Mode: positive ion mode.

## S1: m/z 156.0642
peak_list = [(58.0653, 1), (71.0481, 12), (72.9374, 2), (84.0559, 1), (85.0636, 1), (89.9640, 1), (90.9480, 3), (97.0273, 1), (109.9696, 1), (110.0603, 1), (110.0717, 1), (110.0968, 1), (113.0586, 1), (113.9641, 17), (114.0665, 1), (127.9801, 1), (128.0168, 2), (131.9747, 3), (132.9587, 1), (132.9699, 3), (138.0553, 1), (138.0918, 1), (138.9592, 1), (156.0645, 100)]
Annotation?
By mass alone: 110.0717 C5H8N3+, 84.0559 C3H6N3+. Energy setting: 20.

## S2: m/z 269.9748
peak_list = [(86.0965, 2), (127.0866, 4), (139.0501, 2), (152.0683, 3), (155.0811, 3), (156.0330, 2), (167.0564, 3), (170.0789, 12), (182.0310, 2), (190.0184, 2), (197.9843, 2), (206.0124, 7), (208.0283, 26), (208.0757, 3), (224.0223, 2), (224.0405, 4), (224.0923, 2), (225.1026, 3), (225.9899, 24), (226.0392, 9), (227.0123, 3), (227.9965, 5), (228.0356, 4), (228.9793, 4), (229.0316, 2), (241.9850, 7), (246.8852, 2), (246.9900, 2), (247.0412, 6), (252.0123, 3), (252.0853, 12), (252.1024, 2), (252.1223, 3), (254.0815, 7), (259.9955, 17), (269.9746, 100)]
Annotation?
Probably not a sample metabolite as such: calcium adduct ion, CaC8H8NO5S+. A better scan would help confirm this. Estimated probability 0.78. Energy setting: 15.

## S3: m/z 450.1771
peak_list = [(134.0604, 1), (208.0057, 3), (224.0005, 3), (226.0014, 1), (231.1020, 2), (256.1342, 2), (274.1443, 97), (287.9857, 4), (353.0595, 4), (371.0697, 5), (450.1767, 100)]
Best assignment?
Tentative composition C22H28NO9+. Estimated probability 0.55. Energy setting: 30.
Fragment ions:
  450.1767 = C22H28NO9+ (precursor)
  274.1443 = C16H20NO3+

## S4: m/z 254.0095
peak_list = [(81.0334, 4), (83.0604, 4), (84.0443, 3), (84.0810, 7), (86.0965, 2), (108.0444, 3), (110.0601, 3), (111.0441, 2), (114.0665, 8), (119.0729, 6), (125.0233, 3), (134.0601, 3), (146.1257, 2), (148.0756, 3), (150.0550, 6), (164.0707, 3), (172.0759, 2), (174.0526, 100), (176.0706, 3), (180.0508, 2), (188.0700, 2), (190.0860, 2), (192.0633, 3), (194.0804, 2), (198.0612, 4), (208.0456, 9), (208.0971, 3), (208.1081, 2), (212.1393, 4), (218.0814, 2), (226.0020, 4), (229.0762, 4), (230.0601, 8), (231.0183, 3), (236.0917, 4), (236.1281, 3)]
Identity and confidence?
[M+Na]+ of C8H9NO5S, probably Paracetamol sulfate, CC(=O)Nc1ccc(OS(=O)(=O)O)cc1. Estimated probability 0.72. Energy setting: 30.
Chance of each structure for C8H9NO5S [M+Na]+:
  Paracetamol sulfate, CC(=O)Nc1ccc(OS(=O)(=O)O)cc1, p=0.72
  Captan SO3, O=C1N=C(OS(=O)(=O)O)C2CC=CCC12, p=0.04
  none of these, p=0.24
Fragment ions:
  174.0526 = C8H9NNaO2+ loss of SO3
  150.0550 = C8H8NO2+

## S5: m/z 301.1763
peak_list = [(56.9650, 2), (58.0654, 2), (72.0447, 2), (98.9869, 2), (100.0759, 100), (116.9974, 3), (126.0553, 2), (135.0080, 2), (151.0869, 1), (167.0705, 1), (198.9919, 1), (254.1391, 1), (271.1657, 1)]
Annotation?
By mass alone: 100.0759 C5H10NO+. Tentative formulas, best first: C14H25N2O5+, score 0.81. The first would be C14H24N2O5 as [M+H]+. Energy setting: 40.

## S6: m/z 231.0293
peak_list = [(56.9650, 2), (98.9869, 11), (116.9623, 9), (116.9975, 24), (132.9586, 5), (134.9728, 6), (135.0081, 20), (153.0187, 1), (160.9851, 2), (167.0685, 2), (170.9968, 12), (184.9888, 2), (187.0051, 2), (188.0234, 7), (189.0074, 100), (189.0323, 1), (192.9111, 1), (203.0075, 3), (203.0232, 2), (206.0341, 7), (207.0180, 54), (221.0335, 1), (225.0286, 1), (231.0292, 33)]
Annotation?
Probably not a sample metabolite as such: calcium adduct ion, CaC7H10N3O2Na+. Estimated probability 0.69. Energy setting: 20.

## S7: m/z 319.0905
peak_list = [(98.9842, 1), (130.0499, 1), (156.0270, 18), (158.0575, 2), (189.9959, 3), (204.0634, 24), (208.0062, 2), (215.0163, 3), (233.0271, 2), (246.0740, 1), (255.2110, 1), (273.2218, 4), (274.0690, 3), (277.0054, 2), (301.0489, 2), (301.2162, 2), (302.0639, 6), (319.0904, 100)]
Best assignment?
[M+Na]+ of C13H16N2O6; a weak lead is NC(CC(=O)NC(Cc1ccc(O)cc1)C(=O)O)C(=O)O or something close to it. Estimated probability 0.51. Energy setting: 20.
Chance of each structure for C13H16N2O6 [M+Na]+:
  NC(CC(=O)NC(Cc1ccc(O)cc1)C(=O)O)C(=O)O, p=0.29
  Aspartyltyrosine, NC(CC(=O)O)C(=O)NC(Cc1ccc(O)cc1)C(=O)O, p=0.04
  none of these, p=0.67
Fragment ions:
  319.0904 = C13H16N2NaO6+ (precursor)
  302.0639 = C13H13NNaO6+ loss of NH3
  274.0690 = C12H13NNaO5+ loss of CH3NO
  246.0740 = C11H13NNaO4+ loss of C2H3NO2
  204.0634 = C9H11NNaO3+
  158.0575 = C8H9NNaO+
  156.0270 = C4H7NNaO4+

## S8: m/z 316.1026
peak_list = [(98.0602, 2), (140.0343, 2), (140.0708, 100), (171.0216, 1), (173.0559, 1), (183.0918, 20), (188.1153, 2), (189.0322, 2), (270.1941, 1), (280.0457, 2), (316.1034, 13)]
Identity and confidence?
Tentative composition C13H18NO8+. Estimated probability 0.56. Energy setting: 20.
Chance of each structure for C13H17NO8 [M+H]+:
  Cc1c(OC2OC(C(=O)O)C(O)C(O)C2O)c(=O)ccn1C, p=0.38
  none of these, p=0.62
Fragment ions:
  316.1034 = C13H18NO8+ (precursor)
  140.0708 = C7H10NO2+

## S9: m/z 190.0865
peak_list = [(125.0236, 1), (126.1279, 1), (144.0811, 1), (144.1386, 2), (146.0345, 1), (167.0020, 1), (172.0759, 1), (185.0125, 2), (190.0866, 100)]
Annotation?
Tentative composition C11H12NO2+. Energy setting: 20.

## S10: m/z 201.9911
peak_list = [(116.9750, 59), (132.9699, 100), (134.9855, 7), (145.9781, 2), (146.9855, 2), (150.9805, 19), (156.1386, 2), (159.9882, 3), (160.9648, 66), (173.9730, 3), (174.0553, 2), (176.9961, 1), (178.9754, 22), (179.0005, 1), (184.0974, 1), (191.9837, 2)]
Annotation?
Likely inorganic or metal-containing ion. Estimated probability 0.80. Energy setting: 20.

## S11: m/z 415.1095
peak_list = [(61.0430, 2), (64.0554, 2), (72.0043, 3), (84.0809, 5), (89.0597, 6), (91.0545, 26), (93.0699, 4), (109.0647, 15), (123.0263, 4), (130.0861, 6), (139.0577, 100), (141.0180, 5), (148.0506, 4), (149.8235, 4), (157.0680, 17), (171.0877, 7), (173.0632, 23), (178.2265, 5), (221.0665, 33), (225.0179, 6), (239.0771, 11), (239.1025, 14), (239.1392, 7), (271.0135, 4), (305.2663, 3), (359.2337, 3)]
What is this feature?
Neutral losses: C6H8O6 to 239.0771. By mass alone: 171.0877 C6H11N4O2+, 130.0861 C6H12NO2+, 109.0647 C7H9O+, 91.0545 C7H7+, 89.0597 C4H9O2+. Possible markers: 91.0545 (benzyl or tropylium). Energy setting: 30.

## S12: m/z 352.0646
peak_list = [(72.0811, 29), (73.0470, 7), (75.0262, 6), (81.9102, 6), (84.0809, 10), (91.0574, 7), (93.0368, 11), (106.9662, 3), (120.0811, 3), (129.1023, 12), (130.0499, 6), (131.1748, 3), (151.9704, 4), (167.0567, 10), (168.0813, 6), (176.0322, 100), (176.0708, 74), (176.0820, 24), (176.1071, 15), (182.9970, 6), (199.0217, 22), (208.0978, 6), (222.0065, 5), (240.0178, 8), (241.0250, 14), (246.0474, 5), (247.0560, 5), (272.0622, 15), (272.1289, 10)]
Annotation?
Neutral losses: C6H8O6 to 176.0322. By mass alone: 168.0813 C12H10N+, 167.0567 C6H7N4O2+, 130.0499 C5H8NO3+, 129.1023 C6H13N2O+, 84.0809 C5H10N+, 72.0811 C4H10N+. Energy setting: 30.

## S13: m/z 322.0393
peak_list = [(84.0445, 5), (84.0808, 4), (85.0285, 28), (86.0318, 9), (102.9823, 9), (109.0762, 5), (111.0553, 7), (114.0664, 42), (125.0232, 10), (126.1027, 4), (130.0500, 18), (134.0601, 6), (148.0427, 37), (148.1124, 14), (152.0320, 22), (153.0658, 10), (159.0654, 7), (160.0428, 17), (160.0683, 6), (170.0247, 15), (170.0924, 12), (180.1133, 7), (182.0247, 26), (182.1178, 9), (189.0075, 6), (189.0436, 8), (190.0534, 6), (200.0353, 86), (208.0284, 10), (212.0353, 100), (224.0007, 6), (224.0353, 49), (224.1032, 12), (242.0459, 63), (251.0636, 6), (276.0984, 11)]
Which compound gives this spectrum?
By mass alone: 130.0500 C5H8NO3+, 125.0232 C6H5O3+, 114.0664 C4H8N3O+, 111.0553 C5H7N2O+, 109.0762 C6H9N2+, 85.0285 C4H5O2+, 84.0445 C4H6NO+. Energy setting: 30.

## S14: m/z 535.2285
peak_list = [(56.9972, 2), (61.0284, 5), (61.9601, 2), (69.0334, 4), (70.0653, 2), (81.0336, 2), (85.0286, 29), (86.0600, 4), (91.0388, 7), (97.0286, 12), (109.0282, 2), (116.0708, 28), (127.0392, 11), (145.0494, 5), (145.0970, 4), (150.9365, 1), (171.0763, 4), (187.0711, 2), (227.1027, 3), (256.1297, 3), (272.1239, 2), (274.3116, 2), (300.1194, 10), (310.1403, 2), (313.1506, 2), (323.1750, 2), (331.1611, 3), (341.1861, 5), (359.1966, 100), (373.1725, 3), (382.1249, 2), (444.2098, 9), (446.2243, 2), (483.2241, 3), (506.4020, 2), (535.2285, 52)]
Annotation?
Neutral losses: C6H8O6 to 359.1966. By mass alone: 127.0392 C6H7O3+, 116.0708 C5H10NO2+, 97.0286 C5H5O2+, 91.0388 C3H7O3+, 85.0286 C4H5O2+, 61.0284 C2H5O2+. Energy setting: 30.

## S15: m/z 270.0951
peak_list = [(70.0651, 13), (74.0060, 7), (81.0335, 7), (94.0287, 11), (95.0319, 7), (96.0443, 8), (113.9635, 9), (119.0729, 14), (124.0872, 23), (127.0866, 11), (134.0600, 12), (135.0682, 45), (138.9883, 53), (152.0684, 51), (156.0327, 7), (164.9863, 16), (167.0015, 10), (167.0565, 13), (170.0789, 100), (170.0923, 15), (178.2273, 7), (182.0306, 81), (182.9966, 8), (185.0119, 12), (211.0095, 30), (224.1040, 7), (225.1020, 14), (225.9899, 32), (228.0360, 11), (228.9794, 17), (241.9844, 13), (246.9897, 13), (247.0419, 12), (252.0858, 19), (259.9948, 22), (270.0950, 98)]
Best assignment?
Ion C10H17NNaO6+, likely [M+Na]+ of C10H17NO6; structure open. Energy setting: 30.

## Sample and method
Species named by the depositors: Homo sapiens
Data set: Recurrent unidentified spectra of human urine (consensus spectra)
